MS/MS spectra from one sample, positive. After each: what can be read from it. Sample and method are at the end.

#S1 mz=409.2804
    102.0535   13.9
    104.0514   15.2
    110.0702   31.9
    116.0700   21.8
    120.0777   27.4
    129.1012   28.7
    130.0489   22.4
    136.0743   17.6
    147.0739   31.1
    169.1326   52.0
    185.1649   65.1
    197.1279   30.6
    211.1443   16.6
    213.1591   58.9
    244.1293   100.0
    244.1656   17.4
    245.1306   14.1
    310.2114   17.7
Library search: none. No confident formula. By mass alone: 147.0739 C5H11N2O3+, 116.0700 C5H10NO2+, 102.0535 C4H8NO2+. Retention time: 4.5 min.

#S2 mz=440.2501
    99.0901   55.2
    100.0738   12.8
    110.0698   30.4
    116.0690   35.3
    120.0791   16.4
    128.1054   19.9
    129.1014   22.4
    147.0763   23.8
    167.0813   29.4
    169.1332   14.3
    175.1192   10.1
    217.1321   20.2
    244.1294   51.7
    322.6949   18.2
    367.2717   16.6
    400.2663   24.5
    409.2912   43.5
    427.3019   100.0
C20H34N5O6+; most likely C20H33N5O6 as [M+H]+. No structure assigned. A better scan would help confirm this. Retention time: 4.5 min.
Peak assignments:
- 217.1321 = C13H17N2O+
- 169.1332 = C9H17N2O+
- 167.0813 = C8H11N2O2+
- 147.0763 = C5H11N2O3+
- 129.1014 = C6H13N2O+
- 128.1054 = C7H14NO+
- 120.0791 = C8H10N+
- 116.0690 = C5H10NO2+
- 110.0698 = C5H8N3+
- 100.0738 = C5H10NO+
- 99.0901 = C5H11N2+
Ranked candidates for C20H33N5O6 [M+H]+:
- CC(C)C(NC(=O)C1CCCN1)C(=O)N1CCCC1C(=O)NC(CCC(N)=O)C(=O)O (in silico), p=0.21
- not listed, p=0.79

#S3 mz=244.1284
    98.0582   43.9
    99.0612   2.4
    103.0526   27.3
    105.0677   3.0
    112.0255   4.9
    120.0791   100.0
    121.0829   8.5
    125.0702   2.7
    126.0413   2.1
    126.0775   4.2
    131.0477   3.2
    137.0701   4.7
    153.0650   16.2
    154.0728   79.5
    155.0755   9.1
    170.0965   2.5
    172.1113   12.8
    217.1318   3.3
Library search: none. Formula candidates: C10H18N3O4+, score 0.37. Precursor loses C3H9NO2 to 153.0650. Retention time: 4.5 min.

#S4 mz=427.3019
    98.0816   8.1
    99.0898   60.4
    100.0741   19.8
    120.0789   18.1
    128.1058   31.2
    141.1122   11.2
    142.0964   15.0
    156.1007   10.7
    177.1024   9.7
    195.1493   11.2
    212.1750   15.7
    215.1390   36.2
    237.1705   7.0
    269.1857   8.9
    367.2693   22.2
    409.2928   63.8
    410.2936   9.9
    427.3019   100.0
[M+H]+ of C20H38N6O4; probably leupeptin, CC(=O)NC(CC(C)C)C(=O)NC(CC(C)C)C(=O)NC(C=O)CCCNC(=N)N or a near isomer. Retention time: 4.6 min.
Peak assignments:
- 427.3019 = C20H39N6O4+ precursor
- 409.2928 = C20H37N6O3+ (H2O lost)
- 367.2693 = C19H35N4O3+ (CH4N2O lost)
- 237.1705 = C12H21N4O+
- 212.1750 = C11H22N3O+
- 195.1493 = C11H19N2O+
- 177.1024 = C10H13N2O+
- 156.1007 = C8H14NO2+
- 142.0964 = C6H12N3O+
- 141.1122 = C6H13N4+
- 128.1058 = C7H14NO+
- 120.0789 = C8H10N+
- 100.0741 = C5H10NO+
- 99.0898 = C5H11N2+
Ranked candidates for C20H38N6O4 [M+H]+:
- leupeptin, CC(=O)NC(CC(C)C)C(=O)NC(CC(C)C)C(=O)NC(C=O)CCCNC(=N)N, p=0.23
- Acetyl-leucyl-isoleucyl-argininal, CCC(C)C(NC(=O)C(CC(C)C)NC(C)=O)C(=O)NC(C=O)CCCNC(=N)N, p=0.03
- not listed, p=0.74

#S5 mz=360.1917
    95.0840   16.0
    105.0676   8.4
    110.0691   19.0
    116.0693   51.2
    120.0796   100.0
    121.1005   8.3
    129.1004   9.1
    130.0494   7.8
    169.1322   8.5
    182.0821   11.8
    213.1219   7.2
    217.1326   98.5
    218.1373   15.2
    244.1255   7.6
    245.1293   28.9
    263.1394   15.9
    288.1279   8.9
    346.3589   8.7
Tentatively Pro-Phe-Pro, O=C(NC(Cc1ccccc1)C(=O)N1CCCC1C(=O)O)C1CCCN1 or a related isomer (C19H25N3O4, [M+H]+). Likely class: Polypeptides. Retention time: 4.6 min.
Peak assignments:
- 245.1293 = C14H17N2O2+
- 244.1255 = C10H18N3O4+
- 217.1326 = C13H17N2O+
- 213.1219 = C10H17N2O3+
- 169.1322 = C9H17N2O+
- 130.0494 = C5H8NO3+
- 129.1004 = C6H13N2O+
- 121.1005 = C9H13+
- 120.0796 = C8H10N+
- 116.0693 = C5H10NO2+
- 110.0691 = C5H8N3+
- 105.0676 = C8H9+
- 95.0840 = C7H11+
Ranked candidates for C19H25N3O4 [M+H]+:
- Pro-Phe-Pro, O=C(NC(Cc1ccccc1)C(=O)N1CCCC1C(=O)O)C1CCCN1, p=0.53
- Phe-Pro-Pro, NC(Cc1ccccc1)C(=O)N1CCCC1C(=O)N1CCCC1C(=O)O, p=0.08
- not listed, p=0.39

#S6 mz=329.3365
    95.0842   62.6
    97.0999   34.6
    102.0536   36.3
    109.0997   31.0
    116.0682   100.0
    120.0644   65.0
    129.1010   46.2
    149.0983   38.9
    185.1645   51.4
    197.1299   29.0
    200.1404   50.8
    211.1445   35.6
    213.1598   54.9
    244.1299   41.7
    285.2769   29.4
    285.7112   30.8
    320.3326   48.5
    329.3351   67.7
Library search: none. No confident formula. By mass alone: 120.0644 C4H10NO3+, 116.0682 C5H10NO2+, 102.0536 C4H8NO2+, 97.0999 C7H13+. Retention time: 4.7 min.

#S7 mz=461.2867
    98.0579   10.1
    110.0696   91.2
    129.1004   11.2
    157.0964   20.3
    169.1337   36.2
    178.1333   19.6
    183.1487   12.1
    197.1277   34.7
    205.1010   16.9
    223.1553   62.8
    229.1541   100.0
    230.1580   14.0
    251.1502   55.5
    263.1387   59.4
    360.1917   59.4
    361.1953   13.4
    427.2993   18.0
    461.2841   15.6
Ion formula probably C23H37N6O4+. Retention time: 4.7 min.
Peak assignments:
- 461.2841 = C23H37N6O4+ precursor
- 263.1387 = C14H19N2O3+
- 229.1541 = C11H21N2O3+
- 197.1277 = C10H17N2O2+
- 183.1487 = C10H19N2O+
- 178.1333 = C10H16N3+
- 169.1337 = C9H17N2O+
- 157.0964 = C7H13N2O2+
- 129.1004 = C6H13N2O+
- 110.0696 = C5H8N3+

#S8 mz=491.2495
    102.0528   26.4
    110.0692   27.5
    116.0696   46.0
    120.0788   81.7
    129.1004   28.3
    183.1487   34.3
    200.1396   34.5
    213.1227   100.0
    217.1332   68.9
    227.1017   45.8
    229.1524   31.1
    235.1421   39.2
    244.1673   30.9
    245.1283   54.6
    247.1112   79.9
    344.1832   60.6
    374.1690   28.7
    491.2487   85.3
C24H35N4O7+; most likely C24H34N4O7 as [M+H]+. No structure assigned. A better scan would help confirm this. Retention time: 4.8 min.
Peak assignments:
- 491.2487 = C24H35N4O7+ precursor
- 374.1690 = C19H24N3O5+
- 344.1832 = C20H26NO4+
- 247.1112 = C18H15O+
- 244.1673 = C16H22NO+
- 235.1421 = C13H19N2O2+
- 229.1524 = C11H21N2O3+
- 227.1017 = C10H15N2O4+
- 217.1332 = C13H17N2O+
- 213.1227 = C10H17N2O3+
- 183.1487 = C10H19N2O+
- 129.1004 = C6H13N2O+
- 120.0788 = C8H10N+
- 116.0696 = C5H10NO2+
- 110.0692 = C5H8N3+
Ranked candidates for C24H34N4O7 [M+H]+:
- CC(C)C(NC(=O)C(CCC(=O)O)NC(=O)C1CCCN1C(=O)C(N)Cc1ccccc1)C(=O)O (in silico), p=0.18
- not listed, p=0.82

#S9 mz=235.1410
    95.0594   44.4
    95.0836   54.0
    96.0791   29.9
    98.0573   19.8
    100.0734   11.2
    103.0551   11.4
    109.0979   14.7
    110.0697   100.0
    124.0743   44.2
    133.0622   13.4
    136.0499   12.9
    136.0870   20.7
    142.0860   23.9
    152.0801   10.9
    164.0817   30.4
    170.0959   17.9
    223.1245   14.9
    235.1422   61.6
Ion formula probably C13H19N2O2+. A better scan would help confirm this. Retention time: 4.9 min.
Peak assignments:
- 235.1422 = C13H19N2O2+ precursor
- 170.0959 = C12H12N+ (CH7NO2 lost)
- 142.0860 = C7H12NO2+ (C6H7N lost)
- 133.0622 = C9H9O+
- 124.0743 = C7H10NO+
- 103.0551 = C8H7+
- 100.0734 = C5H10NO+
- 96.0791 = C6H10N+
- 95.0836 = C7H11+
- 95.0594 = C5H7N2+

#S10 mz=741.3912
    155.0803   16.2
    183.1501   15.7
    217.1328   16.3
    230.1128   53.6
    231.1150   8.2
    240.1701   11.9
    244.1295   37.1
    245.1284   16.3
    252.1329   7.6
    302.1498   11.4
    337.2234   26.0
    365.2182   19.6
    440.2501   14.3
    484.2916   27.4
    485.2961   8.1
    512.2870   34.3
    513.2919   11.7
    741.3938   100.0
Tentatively CCC(C)C(NC(=O)C1CCCN1C(=O)CNC(=O)C1CCCN1C(=O)C(N)Cc1ccccc1)C(=O)N1CCCC1C(=O)NC(CC(N)=O)C(=O)O or a related isomer (C36H52N8O9, [M+H]+). Retention time: 4.9 min.
Peak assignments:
- 741.3938 = C36H53N8O9+ precursor
- 252.1329 = C12H18N3O3+
- 217.1328 = C13H17N2O+
- 155.0803 = C7H11N2O2+
Ranked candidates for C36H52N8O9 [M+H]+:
- CCC(C)C(NC(=O)C1CCCN1C(=O)CNC(=O)C1CCCN1C(=O)C(N)Cc1ccccc1)C(=O)N1CCCC1C(=O)NC(CC(N)=O)C(=O)O, p=0.15
- not listed, p=0.85

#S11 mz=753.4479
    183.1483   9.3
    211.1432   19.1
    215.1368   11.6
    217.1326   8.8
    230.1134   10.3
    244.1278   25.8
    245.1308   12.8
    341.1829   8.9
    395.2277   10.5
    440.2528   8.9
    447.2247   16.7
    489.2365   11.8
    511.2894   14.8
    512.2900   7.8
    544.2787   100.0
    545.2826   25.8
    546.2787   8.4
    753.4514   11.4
C35H61N8O10+; most likely C35H60N8O10 as [M+H]+. No structure assigned. A better scan would help confirm this. Retention time: 4.9 min.
Peak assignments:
- 753.4514 = C35H61N8O10+ precursor
- 544.2787 = C25H42N3O10+
- 217.1326 = C13H17N2O+
- 211.1432 = C11H19N2O2+
- 183.1483 = C10H19N2O+

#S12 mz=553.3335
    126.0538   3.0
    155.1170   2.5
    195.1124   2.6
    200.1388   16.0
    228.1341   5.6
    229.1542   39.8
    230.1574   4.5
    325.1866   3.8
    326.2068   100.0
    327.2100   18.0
Tentatively CCC(C)C(NC(=O)C(N)CC(N)=O)C(=O)N1CCCC1C(=O)N1CCCC1C(=O)NC(CC(C)C)C(=O)O or a related isomer (C26H44N6O7, [M+H]+). Likely class: Polypeptides. A better scan would help confirm this. Retention time: 4.9 min.
Peak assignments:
- 229.1542 = C11H21N2O3+
- 200.1388 = C9H18N3O2+
Ranked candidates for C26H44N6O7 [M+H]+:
- CCC(C)C(NC(=O)C(N)CC(N)=O)C(=O)N1CCCC1C(=O)N1CCCC1C(=O)NC(CC(C)C)C(=O)O, p=0.28
- CCC(C)C(NC(=O)C1CCCN1C(=O)C1CCCN1C(=O)C(NC(=O)C(N)CC(N)=O)C(C)CC)C(=O)O (in silico), p=0.08
- not listed, p=0.64

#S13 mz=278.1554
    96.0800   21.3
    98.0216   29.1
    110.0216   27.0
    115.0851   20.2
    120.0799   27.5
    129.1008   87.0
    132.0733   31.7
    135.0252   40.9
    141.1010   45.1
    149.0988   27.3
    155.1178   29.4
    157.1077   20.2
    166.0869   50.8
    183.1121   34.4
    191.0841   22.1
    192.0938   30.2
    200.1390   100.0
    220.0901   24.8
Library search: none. No confident formula. By mass alone: 115.0851 C5H11N2O+. Retention time: 5.0 min.

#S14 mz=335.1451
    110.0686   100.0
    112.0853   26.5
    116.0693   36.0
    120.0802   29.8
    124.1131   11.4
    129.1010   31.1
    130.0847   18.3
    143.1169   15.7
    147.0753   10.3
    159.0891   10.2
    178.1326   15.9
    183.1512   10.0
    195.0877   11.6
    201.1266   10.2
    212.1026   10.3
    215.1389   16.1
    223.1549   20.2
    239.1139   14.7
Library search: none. No confident formula. By mass alone: 120.0802 C8H10N+, 116.0693 C5H10NO2+. Commonly read as 120.0802 (phenylalanine immonium), though other structures fit. Retention time: 5.0 min.

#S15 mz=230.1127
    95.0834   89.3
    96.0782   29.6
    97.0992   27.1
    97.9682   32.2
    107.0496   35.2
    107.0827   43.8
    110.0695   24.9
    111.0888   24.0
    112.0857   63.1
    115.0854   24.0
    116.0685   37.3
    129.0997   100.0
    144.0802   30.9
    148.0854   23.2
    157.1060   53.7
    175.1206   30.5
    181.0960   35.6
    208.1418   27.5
Ion formula probably C9H16N3O4+. The call may need more than this one scan. Retention time: 5.0 min.

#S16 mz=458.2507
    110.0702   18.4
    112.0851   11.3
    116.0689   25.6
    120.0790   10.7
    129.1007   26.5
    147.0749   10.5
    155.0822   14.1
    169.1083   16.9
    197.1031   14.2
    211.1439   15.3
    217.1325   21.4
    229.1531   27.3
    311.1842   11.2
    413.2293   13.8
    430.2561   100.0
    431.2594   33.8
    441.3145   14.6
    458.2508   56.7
Ion formula probably C22H32N7O4+. A better scan would help confirm this. Retention time: 5.1 min.
Peak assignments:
- 458.2508 = C22H32N7O4+ precursor
- 430.2561 = C21H32N7O3+ (CO lost)
- 413.2293 = C21H29N6O3+ (CH3NO lost)
- 311.1842 = C18H23N4O+
- 229.1531 = C11H21N2O3+
- 217.1325 = C13H17N2O+
- 211.1439 = C11H19N2O2+
- 147.0749 = C5H11N2O3+
- 129.1007 = C6H13N2O+
- 120.0790 = C8H10N+
- 112.0851 = C5H10N3+
- 110.0702 = C5H8N3+

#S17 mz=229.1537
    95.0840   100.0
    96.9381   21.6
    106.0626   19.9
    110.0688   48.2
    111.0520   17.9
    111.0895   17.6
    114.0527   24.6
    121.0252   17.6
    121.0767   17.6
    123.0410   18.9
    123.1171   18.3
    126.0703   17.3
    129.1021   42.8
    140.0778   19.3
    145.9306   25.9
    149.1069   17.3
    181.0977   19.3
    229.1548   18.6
Ion formula probably C11H21N2O3+. May be an in-source fragment. Retention time: 5.1 min.

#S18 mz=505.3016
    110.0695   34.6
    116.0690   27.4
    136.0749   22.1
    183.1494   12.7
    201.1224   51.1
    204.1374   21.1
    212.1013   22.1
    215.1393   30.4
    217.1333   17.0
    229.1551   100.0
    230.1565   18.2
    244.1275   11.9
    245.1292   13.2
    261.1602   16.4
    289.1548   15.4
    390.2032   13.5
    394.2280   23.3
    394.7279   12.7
Ion formula probably C26H41N4O6+. Retention time: 5.1 min.
Peak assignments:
- 394.2280 = C20H32N3O5+
- 289.1548 = C16H21N2O3+
- 244.1275 = C10H18N3O4+
- 217.1333 = C13H17N2O+
- 212.1013 = C9H14N3O3+
- 204.1374 = C13H18NO+
- 201.1224 = C9H17N2O3+
- 183.1494 = C10H19N2O+
- 136.0749 = C8H10NO+
- 116.0690 = C5H10NO2+
- 110.0695 = C5H8N3+

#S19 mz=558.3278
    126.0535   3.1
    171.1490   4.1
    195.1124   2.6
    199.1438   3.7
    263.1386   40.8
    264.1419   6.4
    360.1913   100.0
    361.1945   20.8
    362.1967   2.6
[M+H]+ of C29H43N5O6; probably CC(C)C(N)C(=O)NC(C(=O)N1CCCC1C(=O)N1CCCC1C(=O)NC(Cc1ccccc1)C(=O)O)C(C)C or a near isomer. Retention time: 5.2 min.
Peak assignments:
- 360.1913 = C19H26N3O4+
- 171.1490 = C9H19N2O+
Ranked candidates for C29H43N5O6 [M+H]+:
- CC(C)C(N)C(=O)NC(C(=O)N1CCCC1C(=O)N1CCCC1C(=O)NC(Cc1ccccc1)C(=O)O)C(C)C, p=0.79
- not listed, p=0.21

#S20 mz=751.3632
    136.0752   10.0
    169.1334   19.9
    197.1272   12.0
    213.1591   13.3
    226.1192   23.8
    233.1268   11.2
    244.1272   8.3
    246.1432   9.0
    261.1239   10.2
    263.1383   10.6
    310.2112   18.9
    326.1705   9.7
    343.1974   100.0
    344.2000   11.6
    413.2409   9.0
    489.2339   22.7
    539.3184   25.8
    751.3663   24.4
[M+H]+ of C38H50N6O10; probably CC(C)C(NC(=O)C1CCCN1C(=O)C(N)Cc1ccc(O)cc1)C(=O)NC(CCC(=O)O)C(=O)N1CCCC1C(=O)NC(Cc1ccccc1)C(=O)O or a near isomer. A better scan would help confirm this. Retention time: 5.3 min.
Peak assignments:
- 751.3663 = C38H51N6O10+ precursor
- 246.1432 = C10H20N3O4+
- 244.1272 = C10H18N3O4+
- 233.1268 = C13H17N2O2+
- 213.1591 = C11H21N2O2+
- 197.1272 = C10H17N2O2+
- 169.1334 = C9H17N2O+
- 136.0752 = C8H10NO+
Ranked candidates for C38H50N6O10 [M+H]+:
- CC(C)C(NC(=O)C1CCCN1C(=O)C(N)Cc1ccc(O)cc1)C(=O)NC(CCC(=O)O)C(=O)N1CCCC1C(=O)NC(Cc1ccccc1)C(=O)O, p=0.73
- not listed, p=0.27

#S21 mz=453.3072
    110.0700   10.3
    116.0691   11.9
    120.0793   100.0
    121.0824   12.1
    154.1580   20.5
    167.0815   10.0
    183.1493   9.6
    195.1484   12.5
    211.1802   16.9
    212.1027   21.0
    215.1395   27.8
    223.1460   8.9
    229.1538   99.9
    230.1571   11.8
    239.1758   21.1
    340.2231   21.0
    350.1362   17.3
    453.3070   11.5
Ion formula probably C23H41N4O5+. A better scan would help confirm this. Retention time: 5.3 min.
Peak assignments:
- 453.3070 = C23H41N4O5+ precursor
- 229.1538 = C11H21N2O3+
- 223.1460 = C17H19+
- 211.1802 = C12H23N2O+
- 195.1484 = C11H19N2O+
- 183.1493 = C10H19N2O+
- 167.0815 = C8H11N2O2+
- 154.1580 = C10H20N+
- 120.0793 = C8H10N+
- 116.0691 = C5H10NO2+
- 110.0700 = C5H8N3+

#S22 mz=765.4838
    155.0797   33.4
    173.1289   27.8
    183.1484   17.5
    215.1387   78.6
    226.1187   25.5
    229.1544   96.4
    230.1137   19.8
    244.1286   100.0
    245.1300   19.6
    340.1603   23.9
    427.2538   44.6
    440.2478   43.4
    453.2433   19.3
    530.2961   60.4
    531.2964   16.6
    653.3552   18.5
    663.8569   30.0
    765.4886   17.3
C37H65N8O9+; most likely C37H64N8O9 as [M+H]+. No structure assigned. A better scan would help confirm this. Retention time: 5.5 min.
Peak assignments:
- 765.4886 = C37H65N8O9+ precursor
- 653.3552 = C29H49N8O9+
- 530.2961 = C27H40N5O6+
- 215.1387 = C10H19N2O3+
- 183.1484 = C10H19N2O+
- 173.1289 = C8H17N2O2+
- 155.0797 = C7H11N2O2+

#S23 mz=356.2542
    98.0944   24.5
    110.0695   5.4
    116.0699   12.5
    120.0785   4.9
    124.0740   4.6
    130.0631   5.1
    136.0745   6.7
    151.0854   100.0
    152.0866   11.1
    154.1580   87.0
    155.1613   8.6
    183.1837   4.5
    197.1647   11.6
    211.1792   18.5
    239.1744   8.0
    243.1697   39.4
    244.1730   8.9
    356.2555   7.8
C18H34N3O4+; most likely C18H33N3O4 as [M+H]+. No structure assigned. A better scan would help confirm this. Retention time: 5.5 min.
Peak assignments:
- 356.2555 = C18H34N3O4+ precursor
- 239.1744 = C13H23N2O2+
- 211.1792 = C12H23N2O+
- 197.1647 = C11H21N2O+
- 183.1837 = C11H23N2+
- 154.1580 = C10H20N+
- 151.0854 = C8H11N2O+
- 136.0745 = C8H10NO+
- 130.0631 = C9H8N+
- 124.0740 = C7H10NO+
- 120.0785 = C8H10N+
- 116.0699 = C5H10NO2+
- 110.0695 = C5H8N3+
- 98.0944 = C6H12N+

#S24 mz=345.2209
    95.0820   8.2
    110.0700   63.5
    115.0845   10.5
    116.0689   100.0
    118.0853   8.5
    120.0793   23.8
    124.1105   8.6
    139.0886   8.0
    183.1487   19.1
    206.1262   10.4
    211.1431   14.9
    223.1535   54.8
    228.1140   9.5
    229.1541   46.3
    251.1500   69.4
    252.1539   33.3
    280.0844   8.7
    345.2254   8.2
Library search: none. No confident formula. By mass alone: 118.0853 C5H12NO2+, 116.0689 C5H10NO2+, 115.0845 C5H11N2O+. Retention time: 5.6 min.

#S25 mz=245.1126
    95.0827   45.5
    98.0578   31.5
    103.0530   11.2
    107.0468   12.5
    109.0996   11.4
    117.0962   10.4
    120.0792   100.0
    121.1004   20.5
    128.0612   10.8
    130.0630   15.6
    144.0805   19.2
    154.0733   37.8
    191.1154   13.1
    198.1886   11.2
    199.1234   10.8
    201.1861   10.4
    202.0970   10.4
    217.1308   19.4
Ion formula probably C10H17N2O5+. The call may need more than this one scan. Retention time: 5.7 min.
Peak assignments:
- 130.0630 = C9H8N+
- 121.1004 = C9H13+
- 120.0792 = C8H10N+
- 109.0996 = C8H13+
- 107.0468 = C7H7O+
- 103.0530 = C8H7+
- 98.0578 = C5H8NO+

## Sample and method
Organism: Xenorhabdus
Mass spectrometer: impact
Study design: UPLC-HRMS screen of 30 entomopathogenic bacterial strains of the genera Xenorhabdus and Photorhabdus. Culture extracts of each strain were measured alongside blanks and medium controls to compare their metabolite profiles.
Preparation in this study: Bacterial culture extracts analysed by UPLC-HRMS on a Bruker impact QTOF instrument.
Title: Xenorhabdus Photorhabdus GoetheUni
MassIVE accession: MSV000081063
